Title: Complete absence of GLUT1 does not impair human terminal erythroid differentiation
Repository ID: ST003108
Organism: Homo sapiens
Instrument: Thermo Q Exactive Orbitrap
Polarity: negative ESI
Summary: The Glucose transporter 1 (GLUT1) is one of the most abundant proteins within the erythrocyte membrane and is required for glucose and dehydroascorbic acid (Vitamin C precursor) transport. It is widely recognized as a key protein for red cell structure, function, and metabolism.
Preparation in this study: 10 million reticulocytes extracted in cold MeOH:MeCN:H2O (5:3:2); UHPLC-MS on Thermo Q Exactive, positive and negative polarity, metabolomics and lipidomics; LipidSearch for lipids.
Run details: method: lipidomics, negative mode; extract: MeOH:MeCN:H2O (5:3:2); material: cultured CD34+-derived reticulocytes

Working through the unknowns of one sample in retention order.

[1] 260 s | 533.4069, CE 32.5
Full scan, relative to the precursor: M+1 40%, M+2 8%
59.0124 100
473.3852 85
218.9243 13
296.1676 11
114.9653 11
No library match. Ranked ion formulas (unconfirmed): C30H53N4O4- 0.11. Precursor loses C2H4O2 to 473.3852.

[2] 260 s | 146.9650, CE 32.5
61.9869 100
Reads as inorganic or metal-containing ion.

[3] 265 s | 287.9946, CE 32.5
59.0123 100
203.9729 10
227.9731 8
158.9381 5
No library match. Ranked ion formulas (unconfirmed): C10H8Cl2N3O3- 0.35; C8H8N3O5P2- 0.20.
